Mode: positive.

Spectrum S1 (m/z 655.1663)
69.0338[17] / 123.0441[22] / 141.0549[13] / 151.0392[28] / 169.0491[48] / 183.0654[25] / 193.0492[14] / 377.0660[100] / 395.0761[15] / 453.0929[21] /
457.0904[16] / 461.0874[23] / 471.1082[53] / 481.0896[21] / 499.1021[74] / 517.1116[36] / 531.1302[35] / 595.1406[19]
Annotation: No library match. Formula: undetermined. By mass alone: 141.0549 C7H9O3+, 69.0338 C4H5O+. Observed at 4.3 min.

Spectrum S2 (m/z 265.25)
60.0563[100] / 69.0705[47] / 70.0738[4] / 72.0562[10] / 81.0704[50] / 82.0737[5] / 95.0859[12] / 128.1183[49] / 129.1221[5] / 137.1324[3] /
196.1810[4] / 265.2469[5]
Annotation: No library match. Formula: undetermined. Observed at 4.3 min.

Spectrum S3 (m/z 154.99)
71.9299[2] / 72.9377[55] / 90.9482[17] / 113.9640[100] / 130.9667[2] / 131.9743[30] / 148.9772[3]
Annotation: Likely inorganic or metal-containing ion. Estimated probability 0.80. Observed at 4.3 min.

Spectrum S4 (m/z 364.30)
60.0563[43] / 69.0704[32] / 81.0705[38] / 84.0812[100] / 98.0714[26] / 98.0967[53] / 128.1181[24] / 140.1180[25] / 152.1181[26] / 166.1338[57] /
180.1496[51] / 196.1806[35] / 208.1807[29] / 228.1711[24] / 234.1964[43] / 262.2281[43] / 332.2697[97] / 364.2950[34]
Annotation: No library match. Formula: undetermined. By mass alone: 152.1181 C8H14N3+, 140.1180 C7H14N3+, 128.1181 C6H14N3+, 98.0967 C6H12N+, 98.0714 C4H8N3+, 84.0812 C5H10N+, 81.0705 C6H9+, 69.0704 C5H9+. Observed at 4.3 min.

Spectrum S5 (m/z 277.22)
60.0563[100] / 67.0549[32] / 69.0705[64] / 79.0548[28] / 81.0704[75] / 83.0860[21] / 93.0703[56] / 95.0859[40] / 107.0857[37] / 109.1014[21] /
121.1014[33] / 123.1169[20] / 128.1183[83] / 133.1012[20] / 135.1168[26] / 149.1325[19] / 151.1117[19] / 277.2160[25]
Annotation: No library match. Formula: undetermined. By mass alone: 69.0705 C5H9+, 67.0549 C5H7+. Observed at 4.2 min.

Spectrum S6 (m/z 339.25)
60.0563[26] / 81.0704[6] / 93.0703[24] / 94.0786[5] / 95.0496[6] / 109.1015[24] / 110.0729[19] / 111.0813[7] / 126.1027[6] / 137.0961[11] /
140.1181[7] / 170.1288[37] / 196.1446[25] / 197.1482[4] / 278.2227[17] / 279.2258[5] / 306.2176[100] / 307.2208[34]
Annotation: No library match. Formula: undetermined. By mass alone: 170.1288 C8H16N3O+, 140.1181 C7H14N3+, 126.1027 C6H12N3+, 111.0813 C7H11O+, 109.1015 C8H13+, 95.0496 C6H7O+, 93.0703 C7H9+, 81.0704 C6H9+. Observed at 4.4 min.

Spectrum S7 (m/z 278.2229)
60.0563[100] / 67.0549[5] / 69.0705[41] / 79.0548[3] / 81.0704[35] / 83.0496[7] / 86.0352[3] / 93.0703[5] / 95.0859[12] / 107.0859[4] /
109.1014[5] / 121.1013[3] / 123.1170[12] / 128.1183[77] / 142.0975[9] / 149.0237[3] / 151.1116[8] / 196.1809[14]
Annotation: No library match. Formula: undetermined. By mass alone: 142.0975 C6H12N3O+, 128.1183 C6H14N3+, 109.1014 C8H13+, 95.0859 C7H11+, 93.0703 C7H9+, 83.0496 C5H7O+, 81.0704 C6H9+, 69.0705 C5H9+, 67.0549 C5H7+. Observed at 4.2 min.

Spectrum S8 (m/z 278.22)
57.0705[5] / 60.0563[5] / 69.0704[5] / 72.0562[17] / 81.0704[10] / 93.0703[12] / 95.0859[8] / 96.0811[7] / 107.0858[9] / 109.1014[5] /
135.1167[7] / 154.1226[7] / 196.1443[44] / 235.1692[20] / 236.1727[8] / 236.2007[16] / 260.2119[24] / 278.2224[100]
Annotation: Ion formula probably C18H29O2+. What was isolated is the M+1 isotope of that ion. Observed at 4.4 min.

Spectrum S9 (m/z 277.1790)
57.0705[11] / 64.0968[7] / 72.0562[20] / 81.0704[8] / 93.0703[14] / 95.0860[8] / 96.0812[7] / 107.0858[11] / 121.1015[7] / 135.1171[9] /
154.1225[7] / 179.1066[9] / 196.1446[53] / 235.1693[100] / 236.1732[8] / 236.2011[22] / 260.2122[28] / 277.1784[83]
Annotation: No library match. Formula: undetermined. By mass alone: 107.0858 C8H11+, 96.0812 C6H10N+, 95.0860 C7H11+, 93.0703 C7H9+, 81.0704 C6H9+, 57.0705 C4H9+. Observed at 4.4 min.

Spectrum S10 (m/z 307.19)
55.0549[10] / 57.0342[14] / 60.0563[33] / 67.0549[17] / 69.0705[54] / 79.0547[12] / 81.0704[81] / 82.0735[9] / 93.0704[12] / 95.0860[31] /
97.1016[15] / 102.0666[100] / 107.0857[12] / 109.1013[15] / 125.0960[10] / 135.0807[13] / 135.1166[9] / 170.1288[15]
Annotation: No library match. Formula: undetermined. By mass alone: 170.1288 C8H16N3O+, 135.0807 C9H11O+, 109.1013 C8H13+, 107.0857 C8H11+, 97.1016 C7H13+, 95.0860 C7H11+, 93.0704 C7H9+, 81.0704 C6H9+, 79.0547 C6H7+, 69.0705 C5H9+, 67.0549 C5H7+, 57.0342 C3H5O+, 55.0549 C4H7+. Observed at 4.3 min.

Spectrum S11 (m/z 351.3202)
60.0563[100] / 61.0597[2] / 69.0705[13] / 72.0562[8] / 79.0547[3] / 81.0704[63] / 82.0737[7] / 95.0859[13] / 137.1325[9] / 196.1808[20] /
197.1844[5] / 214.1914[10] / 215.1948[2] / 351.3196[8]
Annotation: Ion formula probably C21H40N3O+. What was isolated is the M+1 isotope of that ion. Estimated probability 0.67. Observed at 4.3 min.

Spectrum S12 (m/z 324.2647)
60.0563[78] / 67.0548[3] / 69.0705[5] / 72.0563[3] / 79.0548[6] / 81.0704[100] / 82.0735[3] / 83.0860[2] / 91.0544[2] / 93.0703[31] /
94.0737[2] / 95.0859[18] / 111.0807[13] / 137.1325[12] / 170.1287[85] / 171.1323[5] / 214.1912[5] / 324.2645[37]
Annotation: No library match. Formula: undetermined. By mass alone: 170.1287 C8H16N3O+, 137.1325 C10H17+, 111.0807 C7H11O+, 95.0859 C7H11+, 93.0703 C7H9+, 81.0704 C6H9+, 79.0548 C6H7+, 69.0705 C5H9+. Observed at 4.3 min.

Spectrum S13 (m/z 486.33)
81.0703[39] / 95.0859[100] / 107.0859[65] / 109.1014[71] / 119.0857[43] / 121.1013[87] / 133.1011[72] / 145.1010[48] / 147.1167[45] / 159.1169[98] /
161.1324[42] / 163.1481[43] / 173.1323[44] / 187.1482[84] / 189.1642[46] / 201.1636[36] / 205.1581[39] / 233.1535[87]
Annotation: Likely formula C30H44O5 ([M+H]+, ion C30H45O5+). What was isolated is the M+1 isotope of that ion. Estimated probability 0.82. Observed at 4.3 min.

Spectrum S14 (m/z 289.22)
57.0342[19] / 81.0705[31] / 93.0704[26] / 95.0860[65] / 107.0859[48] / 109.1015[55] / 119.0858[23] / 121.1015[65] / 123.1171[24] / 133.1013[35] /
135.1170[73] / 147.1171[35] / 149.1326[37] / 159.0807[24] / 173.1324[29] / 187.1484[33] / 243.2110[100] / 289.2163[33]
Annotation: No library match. Formula: undetermined. By mass alone: 81.0705 C6H9+, 57.0342 C3H5O+. Observed at 4.3 min.

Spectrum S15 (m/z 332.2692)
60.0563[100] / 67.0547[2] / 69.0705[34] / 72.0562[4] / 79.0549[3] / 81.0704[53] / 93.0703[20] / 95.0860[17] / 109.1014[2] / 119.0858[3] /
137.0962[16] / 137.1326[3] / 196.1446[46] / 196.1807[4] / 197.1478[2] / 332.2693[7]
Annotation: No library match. Formula: undetermined. By mass alone: 95.0860 C7H11+, 93.0703 C7H9+, 81.0704 C6H9+, 69.0705 C5H9+. Observed at 4.4 min.

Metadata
Source: Euphorbiaceae
Mass spectrometer: Q-Exactive Plus
Preparation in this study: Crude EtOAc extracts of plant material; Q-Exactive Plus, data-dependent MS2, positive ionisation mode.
Setting: New Caledonia
Material: plant crude extract
Method: Q-Exactive Plus, ddMS2, positive mode
Extract: ethyl acetate
Study: New Caledonian Euphorbiaceae part1
Tags: euphorbiaceae, new-caledonia
